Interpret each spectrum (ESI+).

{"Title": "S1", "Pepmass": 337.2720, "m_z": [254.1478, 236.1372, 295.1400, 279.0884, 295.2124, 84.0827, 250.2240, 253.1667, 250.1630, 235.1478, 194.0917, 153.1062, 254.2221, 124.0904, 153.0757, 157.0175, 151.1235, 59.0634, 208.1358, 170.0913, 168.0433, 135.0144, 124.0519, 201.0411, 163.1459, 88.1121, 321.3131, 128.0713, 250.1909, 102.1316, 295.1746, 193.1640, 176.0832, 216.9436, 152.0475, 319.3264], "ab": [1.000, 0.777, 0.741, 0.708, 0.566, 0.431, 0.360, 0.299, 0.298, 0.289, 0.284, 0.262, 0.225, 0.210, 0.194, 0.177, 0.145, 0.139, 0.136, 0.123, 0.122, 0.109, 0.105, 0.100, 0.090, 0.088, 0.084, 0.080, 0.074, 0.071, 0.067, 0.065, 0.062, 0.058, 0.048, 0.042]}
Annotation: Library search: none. No confident formula. Low-mass fragments fit 128.0713 C6H10NO2+, 88.1121 C5H14N+. Elutes at 4.5 min.

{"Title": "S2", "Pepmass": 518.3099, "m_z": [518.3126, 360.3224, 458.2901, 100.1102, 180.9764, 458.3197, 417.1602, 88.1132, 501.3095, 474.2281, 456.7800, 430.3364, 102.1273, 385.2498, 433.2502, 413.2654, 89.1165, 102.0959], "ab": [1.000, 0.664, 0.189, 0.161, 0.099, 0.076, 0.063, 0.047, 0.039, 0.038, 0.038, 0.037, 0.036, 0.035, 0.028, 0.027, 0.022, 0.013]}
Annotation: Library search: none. No confident formula. Losses from the precursor: C2H4O2 to 458.2901. Low-mass fragments fit 102.1273 C6H16N+. Elutes at 4.5 min.

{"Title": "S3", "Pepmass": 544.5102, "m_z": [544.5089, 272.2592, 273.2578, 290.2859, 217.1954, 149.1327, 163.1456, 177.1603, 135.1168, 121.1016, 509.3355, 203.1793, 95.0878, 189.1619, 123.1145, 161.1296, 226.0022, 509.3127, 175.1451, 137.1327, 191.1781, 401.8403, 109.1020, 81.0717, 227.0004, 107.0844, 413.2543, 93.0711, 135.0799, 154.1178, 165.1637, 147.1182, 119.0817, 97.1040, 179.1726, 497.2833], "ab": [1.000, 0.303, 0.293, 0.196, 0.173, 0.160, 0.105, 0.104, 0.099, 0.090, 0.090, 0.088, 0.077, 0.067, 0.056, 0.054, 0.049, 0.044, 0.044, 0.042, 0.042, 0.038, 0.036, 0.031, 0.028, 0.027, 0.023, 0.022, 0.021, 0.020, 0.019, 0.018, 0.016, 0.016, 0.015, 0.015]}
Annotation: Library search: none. No confident formula. Low-mass fragments fit 165.1637 C12H21+, 149.1327 C11H17+, 137.1327 C10H17+, 135.1168 C10H15+, 121.1016 C9H13+, 109.1020 C8H13+. Elutes at 8.8 min.

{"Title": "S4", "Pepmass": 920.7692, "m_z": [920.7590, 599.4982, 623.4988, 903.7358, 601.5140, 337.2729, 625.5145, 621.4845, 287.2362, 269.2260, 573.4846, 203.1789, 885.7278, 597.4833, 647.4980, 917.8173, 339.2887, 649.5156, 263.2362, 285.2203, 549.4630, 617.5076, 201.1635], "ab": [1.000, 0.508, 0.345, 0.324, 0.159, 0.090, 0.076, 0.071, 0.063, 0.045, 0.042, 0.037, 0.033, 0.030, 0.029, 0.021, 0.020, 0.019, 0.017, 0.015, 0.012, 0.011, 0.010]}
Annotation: Composition C59H102NO6+; not identified further. Elutes at 10.0 min.

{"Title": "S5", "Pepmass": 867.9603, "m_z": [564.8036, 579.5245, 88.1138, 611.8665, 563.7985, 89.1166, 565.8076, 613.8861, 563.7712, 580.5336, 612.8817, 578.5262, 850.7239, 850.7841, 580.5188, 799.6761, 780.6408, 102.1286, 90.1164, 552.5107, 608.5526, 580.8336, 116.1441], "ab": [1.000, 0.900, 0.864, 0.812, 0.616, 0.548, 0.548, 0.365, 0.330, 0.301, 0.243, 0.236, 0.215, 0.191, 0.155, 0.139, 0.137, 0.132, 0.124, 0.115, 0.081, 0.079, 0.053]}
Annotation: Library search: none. No confident formula. Low-mass fragments fit 116.1441 C7H18N+, 102.1286 C6H16N+. Elutes at 10.0 min.

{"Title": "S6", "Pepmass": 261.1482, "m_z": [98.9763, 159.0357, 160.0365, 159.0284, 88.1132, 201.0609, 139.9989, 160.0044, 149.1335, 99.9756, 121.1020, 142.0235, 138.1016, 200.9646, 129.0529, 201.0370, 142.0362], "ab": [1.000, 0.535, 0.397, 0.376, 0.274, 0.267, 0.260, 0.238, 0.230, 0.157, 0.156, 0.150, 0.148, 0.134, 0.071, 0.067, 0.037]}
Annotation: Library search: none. No confident formula. Low-mass fragments fit 138.1016 C7H12N3+, 121.1020 C9H13+. Elutes at 11.1 min.

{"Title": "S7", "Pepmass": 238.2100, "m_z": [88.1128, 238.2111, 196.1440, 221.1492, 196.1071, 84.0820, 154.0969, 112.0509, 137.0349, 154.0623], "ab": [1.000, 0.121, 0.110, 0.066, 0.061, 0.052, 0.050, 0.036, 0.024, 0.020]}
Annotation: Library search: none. No confident formula. Elutes at 13.9 min.

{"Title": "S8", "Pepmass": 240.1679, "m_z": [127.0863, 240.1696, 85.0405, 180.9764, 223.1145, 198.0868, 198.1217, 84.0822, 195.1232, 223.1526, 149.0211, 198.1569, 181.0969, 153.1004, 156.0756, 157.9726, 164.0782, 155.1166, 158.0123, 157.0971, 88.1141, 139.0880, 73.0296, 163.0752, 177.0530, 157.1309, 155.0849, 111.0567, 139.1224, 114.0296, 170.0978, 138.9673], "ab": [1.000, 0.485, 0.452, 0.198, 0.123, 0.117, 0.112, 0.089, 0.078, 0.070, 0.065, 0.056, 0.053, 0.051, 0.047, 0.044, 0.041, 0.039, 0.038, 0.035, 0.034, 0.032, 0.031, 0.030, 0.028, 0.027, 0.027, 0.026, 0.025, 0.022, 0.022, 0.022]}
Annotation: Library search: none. No confident formula. Losses from the precursor: C3H6 to 198.1217. Elutes at 19.6 min.

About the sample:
Organism: Homo sapiens
Clinical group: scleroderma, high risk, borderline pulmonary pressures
Treatment: rest
Material: plasma
Method: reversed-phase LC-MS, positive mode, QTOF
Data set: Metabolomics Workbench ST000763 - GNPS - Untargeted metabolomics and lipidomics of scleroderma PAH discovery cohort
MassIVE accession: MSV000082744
